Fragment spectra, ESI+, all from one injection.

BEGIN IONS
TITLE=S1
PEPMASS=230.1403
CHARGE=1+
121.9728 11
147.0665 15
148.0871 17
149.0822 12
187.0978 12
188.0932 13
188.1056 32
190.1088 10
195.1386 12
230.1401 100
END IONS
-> Best ion formula, uncertain: C12H16N5+. Elutes at 446 s.
Peak assignments: 230.1401 C12H16N5+ precursor | 188.1056 C10H12N4+• | 188.0932 C9H10N5+ (loss of C3H6) | 187.0978 C10H11N4+ (loss of C2H5N) | 149.0822 C7H9N4+ (loss of C5H7N) | 148.0871 C8H10N3+ (loss of C4H6N2) | 147.0665 C7H7N4+ (loss of C5H9N)

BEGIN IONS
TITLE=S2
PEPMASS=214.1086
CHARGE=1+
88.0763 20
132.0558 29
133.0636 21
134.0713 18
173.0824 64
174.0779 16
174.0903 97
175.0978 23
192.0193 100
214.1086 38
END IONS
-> Composition C11H12N5+; not identified further. This scan alone may not settle the call. Elutes at 447 s.
Peak assignments: 214.1086 C11H12N5+ precursor | 175.0978 C9H11N4+ (loss of C2HN) | 174.0903 C9H10N4+• | 174.0779 C8H8N5+ (loss of C3H4) | 173.0824 C9H9N4+ (loss of C2H3N) | 134.0713 C7H8N3+ (loss of C4H4N2) | 133.0636 C7H7N3+• | 132.0558 C7H6N3+ (loss of C4H6N2)

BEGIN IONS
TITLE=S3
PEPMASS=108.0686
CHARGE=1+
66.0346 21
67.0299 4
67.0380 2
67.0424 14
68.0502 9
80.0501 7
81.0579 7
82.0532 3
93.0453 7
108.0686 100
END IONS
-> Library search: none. Formula: undetermined. Mass differences fit HCN to 81.0579. Elutes at 444 s.

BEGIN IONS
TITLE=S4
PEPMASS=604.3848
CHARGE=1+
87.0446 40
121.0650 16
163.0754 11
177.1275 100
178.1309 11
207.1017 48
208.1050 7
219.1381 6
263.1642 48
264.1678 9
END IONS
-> Likely Cc1cc(CCC(=O)OCCOCCOCCOC(=O)CCc2cc(C)c(O)c(C(C)(C)C)c2)cc(C(C)(C)C)c1O (C34H50O8, [M+NH4]+). Class: Benzene and substituted derivatives. Elutes at 448 s.
Peak assignments: 263.1642 C16H23O3+ from *CCOC(=O)CCc1cc(C)c(O)c(C(C)(C)C)c1 | 219.1381 C14H19O2+ from *C(=O)CCc1cc(C)c(O)c(C(C)(C)C)c1 | 207.1017 C12H15O3+ | 177.1275 C12H17O+ from *Cc1cc(C)c(O)c(C(C)(C)C)c1 | 163.0754 C10H11O2+ | 121.0650 C8H9O+ | 87.0446 C4H7O2+
Ranked candidates for C34H50O8 [M+NH4]+: Cc1cc(CCC(=O)OCCOCCOCCOC(=O)CCc2cc(C)c(O)c(C(C)(C)C)c2)cc(C(C)(C)C)c1O 85% | something else 15%

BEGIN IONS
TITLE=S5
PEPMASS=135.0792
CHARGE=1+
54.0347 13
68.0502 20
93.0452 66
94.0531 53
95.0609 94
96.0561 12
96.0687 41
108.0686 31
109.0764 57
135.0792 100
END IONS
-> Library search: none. Formula: undetermined. Mass differences fit HCN to 108.0686. Elutes at 449 s.

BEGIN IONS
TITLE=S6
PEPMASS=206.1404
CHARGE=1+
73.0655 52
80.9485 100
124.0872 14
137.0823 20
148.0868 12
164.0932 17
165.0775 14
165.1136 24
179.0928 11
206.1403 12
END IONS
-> Best ion formula, uncertain: C10H16N5+. This ion alone may not settle the call. Some main peaks are unassigned, so the spectrum may be mixed. Elutes at 443 s.

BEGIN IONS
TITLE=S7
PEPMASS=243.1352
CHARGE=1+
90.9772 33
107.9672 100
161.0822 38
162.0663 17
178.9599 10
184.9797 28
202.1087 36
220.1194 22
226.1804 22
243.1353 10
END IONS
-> Composition C12H15N6+; not identified further. This ion alone may not settle the call. Some main peaks are unassigned, so the spectrum may be mixed. Elutes at 445 s.

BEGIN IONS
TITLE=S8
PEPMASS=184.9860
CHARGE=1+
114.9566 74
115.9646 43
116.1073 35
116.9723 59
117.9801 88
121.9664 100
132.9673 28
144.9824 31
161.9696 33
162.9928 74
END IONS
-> Reads as inorganic or metal-containing ion. Elutes at 446 s.

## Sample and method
Mass spectrometer: Q Exactive
Study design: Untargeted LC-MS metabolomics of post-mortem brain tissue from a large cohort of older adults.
Run type: blank
Data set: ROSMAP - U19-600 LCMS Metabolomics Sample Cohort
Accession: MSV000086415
